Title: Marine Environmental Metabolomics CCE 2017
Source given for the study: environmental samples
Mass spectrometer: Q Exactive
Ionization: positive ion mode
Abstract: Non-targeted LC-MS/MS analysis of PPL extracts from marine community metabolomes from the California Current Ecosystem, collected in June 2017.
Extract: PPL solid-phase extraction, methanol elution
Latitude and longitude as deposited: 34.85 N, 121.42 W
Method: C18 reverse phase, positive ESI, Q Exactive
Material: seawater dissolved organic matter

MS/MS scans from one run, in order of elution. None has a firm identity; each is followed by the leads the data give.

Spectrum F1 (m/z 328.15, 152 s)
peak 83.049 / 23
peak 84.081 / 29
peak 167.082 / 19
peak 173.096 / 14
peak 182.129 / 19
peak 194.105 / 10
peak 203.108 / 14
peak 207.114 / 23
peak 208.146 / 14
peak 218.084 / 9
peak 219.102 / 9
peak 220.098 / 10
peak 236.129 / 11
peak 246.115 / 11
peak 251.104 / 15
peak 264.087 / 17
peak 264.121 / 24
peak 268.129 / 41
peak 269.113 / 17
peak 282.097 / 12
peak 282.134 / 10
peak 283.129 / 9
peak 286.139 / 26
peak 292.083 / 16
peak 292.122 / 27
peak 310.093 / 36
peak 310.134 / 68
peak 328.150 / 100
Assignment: Low-mass fragments fit 167.082 C8H11N2O2+, 84.081 C5H10N+, 83.049 C5H7O+. Commonly read as 84.081 (lysine or pipecolate immonium), though other structures fit.

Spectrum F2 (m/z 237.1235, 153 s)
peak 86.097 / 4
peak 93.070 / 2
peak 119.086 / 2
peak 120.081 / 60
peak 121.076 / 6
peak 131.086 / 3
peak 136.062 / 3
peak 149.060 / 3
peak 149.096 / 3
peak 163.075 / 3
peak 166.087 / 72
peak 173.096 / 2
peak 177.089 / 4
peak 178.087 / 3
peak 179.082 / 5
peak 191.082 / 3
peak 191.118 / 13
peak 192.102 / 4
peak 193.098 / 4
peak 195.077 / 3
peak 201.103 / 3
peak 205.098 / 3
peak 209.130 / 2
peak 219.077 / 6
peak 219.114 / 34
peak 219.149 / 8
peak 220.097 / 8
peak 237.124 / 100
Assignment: Low-mass fragments fit 166.087 C9H12NO2+, 121.076 C7H9N2+, 120.081 C8H10N+, 86.097 C5H12N+. Commonly read as 120.081 (phenylalanine immonium), though other structures fit.

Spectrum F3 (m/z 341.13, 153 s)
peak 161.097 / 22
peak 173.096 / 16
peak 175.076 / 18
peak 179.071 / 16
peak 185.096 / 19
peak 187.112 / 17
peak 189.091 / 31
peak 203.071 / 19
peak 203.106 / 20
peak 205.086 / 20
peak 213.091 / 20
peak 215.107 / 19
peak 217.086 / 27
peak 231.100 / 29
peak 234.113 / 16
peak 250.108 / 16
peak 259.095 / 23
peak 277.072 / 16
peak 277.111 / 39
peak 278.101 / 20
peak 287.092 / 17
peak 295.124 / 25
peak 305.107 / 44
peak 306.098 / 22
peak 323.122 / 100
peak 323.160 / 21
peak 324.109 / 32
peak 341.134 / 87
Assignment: No annotation.

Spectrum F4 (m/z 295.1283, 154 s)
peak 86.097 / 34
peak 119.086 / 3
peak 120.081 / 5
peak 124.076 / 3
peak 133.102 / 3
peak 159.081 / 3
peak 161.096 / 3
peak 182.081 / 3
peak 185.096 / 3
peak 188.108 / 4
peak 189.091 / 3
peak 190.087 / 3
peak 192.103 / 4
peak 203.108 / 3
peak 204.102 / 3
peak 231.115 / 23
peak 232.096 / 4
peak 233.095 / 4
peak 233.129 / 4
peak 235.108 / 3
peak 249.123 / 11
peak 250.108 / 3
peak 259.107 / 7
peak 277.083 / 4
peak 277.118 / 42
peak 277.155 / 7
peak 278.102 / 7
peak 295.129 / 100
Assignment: Low-mass fragments fit 124.076 C7H10NO+, 120.081 C8H10N+, 119.086 C9H11+, 86.097 C5H12N+. Commonly read as 86.097 (leucine or isoleucine immonium), though other structures fit.

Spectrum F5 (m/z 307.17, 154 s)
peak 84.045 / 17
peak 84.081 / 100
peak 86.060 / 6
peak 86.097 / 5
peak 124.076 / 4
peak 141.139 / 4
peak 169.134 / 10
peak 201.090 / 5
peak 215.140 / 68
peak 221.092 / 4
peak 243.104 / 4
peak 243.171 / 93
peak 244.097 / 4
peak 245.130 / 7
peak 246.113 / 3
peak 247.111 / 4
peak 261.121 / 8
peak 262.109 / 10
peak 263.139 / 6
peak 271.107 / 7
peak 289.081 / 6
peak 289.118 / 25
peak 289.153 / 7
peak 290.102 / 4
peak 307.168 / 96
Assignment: Low-mass fragments fit 169.134 C9H17N2O+, 86.060 C4H8NO+, 84.081 C5H10N+, 84.045 C4H6NO+. Commonly read as 84.081 (lysine or pipecolate immonium), 84.045 (glutamate or glutamine fragment), though other structures fit.

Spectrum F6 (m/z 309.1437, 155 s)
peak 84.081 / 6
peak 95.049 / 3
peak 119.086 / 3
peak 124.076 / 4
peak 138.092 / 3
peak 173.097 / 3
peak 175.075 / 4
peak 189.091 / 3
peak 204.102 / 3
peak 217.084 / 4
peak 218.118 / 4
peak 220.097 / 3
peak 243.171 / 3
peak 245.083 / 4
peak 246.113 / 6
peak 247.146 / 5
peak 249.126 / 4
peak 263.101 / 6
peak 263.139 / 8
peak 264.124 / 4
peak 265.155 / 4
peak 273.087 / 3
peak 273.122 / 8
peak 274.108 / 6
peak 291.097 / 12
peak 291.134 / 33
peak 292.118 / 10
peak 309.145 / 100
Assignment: Low-mass fragments fit 138.092 C8H12NO+, 124.076 C7H10NO+, 119.086 C9H11+, 95.049 C6H7O+, 84.081 C5H10N+. Commonly read as 84.081 (lysine or pipecolate immonium), though other structures fit.

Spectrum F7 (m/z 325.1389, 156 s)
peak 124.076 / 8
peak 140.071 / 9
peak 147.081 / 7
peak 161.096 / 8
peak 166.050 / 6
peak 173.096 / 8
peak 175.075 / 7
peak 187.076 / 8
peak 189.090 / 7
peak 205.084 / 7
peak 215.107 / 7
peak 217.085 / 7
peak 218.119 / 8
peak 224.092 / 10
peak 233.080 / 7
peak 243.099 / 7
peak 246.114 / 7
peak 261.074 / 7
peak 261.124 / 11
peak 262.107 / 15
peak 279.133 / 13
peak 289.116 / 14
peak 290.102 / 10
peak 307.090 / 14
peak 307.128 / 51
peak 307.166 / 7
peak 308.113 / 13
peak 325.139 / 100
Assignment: Low-mass fragments fit 140.071 C7H10NO2+, 124.076 C7H10NO+.

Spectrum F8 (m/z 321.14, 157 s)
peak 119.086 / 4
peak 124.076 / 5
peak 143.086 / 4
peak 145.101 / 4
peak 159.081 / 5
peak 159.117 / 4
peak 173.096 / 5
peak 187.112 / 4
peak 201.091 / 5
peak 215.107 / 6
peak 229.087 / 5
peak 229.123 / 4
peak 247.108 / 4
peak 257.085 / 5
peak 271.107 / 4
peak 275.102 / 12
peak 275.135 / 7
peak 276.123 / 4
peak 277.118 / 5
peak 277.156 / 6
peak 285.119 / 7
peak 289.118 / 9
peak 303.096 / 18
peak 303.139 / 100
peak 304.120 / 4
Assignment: Likely calcium adduct ion: CaC11H27N3O3S+. Confidence 0.54.

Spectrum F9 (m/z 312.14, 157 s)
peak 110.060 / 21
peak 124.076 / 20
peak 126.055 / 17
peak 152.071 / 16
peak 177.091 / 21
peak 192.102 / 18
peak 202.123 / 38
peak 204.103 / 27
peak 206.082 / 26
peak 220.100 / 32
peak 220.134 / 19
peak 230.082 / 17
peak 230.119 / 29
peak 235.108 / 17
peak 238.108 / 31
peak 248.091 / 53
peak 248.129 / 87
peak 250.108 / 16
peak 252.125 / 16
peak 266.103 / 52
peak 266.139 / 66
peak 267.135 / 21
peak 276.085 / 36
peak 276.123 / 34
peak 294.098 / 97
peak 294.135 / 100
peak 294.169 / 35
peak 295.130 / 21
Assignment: Low-mass fragments fit 124.076 C7H10NO+, 110.060 C6H8NO+.

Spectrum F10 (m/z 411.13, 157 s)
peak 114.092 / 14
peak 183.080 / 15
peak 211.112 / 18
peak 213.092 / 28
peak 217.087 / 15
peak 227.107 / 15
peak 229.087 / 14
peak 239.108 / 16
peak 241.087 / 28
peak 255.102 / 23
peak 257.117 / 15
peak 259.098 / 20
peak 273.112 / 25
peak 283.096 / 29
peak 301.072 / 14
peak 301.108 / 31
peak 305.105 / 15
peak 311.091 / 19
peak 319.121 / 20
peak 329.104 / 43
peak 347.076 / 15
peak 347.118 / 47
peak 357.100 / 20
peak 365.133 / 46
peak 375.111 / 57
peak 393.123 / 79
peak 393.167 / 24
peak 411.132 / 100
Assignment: Low-mass fragments fit 114.092 C6H12NO+.

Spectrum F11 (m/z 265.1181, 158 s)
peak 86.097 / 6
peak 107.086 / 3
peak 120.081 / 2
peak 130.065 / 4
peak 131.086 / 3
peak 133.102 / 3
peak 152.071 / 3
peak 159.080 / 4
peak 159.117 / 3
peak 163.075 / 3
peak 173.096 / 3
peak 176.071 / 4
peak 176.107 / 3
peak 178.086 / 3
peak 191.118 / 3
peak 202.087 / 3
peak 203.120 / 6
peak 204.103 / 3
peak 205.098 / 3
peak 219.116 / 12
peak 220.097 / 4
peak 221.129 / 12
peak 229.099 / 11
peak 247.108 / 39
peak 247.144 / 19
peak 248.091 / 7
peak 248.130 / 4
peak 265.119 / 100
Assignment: Low-mass fragments fit 152.071 C8H10NO2+, 131.086 C10H11+, 130.065 C9H8N+, 120.081 C8H10N+, 107.086 C8H11+, 86.097 C5H12N+. Commonly read as 86.097 (leucine or isoleucine immonium), though other structures fit.

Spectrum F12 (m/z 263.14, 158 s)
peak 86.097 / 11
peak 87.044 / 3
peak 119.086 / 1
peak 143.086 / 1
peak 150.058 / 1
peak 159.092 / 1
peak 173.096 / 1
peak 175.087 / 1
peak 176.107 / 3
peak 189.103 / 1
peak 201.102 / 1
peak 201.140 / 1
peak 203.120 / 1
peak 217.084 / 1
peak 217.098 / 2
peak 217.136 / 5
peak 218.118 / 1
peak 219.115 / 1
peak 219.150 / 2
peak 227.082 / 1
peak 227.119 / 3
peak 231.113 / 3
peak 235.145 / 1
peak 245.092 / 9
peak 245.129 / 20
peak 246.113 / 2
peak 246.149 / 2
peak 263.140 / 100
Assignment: Low-mass fragments fit 159.092 C10H11N2+, 143.086 C11H11+, 119.086 C9H11+, 87.044 C4H7O2+, 86.097 C5H12N+. Commonly read as 86.097 (leucine or isoleucine immonium), though other structures fit.

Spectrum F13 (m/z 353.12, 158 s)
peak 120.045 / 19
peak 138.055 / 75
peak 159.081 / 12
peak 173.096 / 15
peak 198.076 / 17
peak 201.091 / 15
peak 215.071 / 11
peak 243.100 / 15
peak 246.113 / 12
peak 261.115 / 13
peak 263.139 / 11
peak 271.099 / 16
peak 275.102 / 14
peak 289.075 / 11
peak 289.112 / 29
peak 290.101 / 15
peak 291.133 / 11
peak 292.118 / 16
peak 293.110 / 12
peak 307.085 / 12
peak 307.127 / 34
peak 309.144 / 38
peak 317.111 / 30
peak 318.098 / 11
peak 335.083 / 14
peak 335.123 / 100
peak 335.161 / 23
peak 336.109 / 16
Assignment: Likely calcium adduct ion: CaC15H25N2O3S+. Confidence 0.70.

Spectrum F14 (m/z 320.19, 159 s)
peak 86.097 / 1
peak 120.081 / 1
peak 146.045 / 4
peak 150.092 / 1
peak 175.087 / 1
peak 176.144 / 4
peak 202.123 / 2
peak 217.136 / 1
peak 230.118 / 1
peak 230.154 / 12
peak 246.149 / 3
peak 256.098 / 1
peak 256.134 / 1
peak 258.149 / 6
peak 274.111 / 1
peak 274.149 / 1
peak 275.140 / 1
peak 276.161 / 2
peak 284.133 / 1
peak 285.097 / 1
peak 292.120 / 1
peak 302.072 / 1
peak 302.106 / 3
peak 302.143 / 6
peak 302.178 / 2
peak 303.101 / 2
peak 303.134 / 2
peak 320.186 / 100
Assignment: Likely calcium adduct ion: CaC14H33N2OCl+. Confidence 0.55.

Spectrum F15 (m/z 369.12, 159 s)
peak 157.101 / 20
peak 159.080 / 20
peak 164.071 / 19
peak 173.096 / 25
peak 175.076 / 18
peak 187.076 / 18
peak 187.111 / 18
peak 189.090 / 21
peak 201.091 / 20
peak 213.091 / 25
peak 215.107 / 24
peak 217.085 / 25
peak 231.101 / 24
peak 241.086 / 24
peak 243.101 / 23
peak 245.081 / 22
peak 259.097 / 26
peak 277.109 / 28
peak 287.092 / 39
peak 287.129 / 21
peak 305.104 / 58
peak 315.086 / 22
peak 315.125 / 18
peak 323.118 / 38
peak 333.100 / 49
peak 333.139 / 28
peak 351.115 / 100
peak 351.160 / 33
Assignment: No confident match or formula.

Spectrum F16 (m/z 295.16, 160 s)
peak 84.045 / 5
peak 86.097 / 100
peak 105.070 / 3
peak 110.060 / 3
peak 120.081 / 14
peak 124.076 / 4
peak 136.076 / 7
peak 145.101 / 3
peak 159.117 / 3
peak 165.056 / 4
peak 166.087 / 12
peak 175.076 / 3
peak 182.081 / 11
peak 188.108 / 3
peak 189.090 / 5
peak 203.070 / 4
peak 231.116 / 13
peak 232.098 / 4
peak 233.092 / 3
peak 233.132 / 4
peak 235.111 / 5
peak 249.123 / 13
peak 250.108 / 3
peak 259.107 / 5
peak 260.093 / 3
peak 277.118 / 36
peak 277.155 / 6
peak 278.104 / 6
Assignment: Low-mass fragments fit 136.076 C8H10NO+, 120.081 C8H10N+, 86.097 C5H12N+. Commonly read as 86.097 (leucine or isoleucine immonium), though other structures fit.

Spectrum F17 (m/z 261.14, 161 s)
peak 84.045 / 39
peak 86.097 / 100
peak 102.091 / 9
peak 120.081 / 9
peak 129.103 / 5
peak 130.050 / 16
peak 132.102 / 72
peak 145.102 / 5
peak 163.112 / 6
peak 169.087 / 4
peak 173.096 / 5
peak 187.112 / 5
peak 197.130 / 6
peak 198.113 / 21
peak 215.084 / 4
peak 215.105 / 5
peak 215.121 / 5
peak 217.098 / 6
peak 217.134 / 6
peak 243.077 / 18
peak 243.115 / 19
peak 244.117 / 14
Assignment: Low-mass fragments fit 132.102 C6H14NO2+, 86.097 C5H12N+, 84.045 C4H6NO+. Commonly read as 86.097 (leucine or isoleucine immonium), 84.045 (glutamate or glutamine fragment), though other structures fit.

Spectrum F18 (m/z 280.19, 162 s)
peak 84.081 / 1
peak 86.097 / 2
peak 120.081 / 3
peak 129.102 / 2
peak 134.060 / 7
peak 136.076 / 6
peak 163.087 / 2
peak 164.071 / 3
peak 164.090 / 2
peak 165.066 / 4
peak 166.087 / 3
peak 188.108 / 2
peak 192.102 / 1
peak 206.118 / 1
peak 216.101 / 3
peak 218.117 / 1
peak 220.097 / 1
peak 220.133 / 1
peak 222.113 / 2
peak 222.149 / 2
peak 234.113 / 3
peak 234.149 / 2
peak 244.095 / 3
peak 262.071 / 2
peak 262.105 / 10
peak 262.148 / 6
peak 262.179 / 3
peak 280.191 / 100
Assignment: Low-mass fragments fit 166.087 C9H12NO2+, 136.076 C8H10NO+, 129.102 C6H13N2O+, 120.081 C8H10N+, 86.097 C5H12N+, 84.081 C5H10N+. Commonly read as 136.076 (tyrosine immonium), 120.081 (phenylalanine immonium), 86.097 (leucine or isoleucine immonium), though other structures fit.

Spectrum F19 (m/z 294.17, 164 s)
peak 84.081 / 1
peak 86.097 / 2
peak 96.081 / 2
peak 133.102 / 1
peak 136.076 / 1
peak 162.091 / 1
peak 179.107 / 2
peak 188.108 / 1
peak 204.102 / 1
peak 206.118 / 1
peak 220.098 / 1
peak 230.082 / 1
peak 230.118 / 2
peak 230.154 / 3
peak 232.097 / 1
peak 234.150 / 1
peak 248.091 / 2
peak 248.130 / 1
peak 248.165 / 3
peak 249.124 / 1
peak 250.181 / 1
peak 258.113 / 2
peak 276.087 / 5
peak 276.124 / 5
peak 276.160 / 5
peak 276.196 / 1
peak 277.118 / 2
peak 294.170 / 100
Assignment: Low-mass fragments fit 136.076 C8H10NO+, 96.081 C6H10N+, 86.097 C5H12N+, 84.081 C5H10N+. Commonly read as 86.097 (leucine or isoleucine immonium), 84.081 (lysine or pipecolate immonium), though other structures fit.
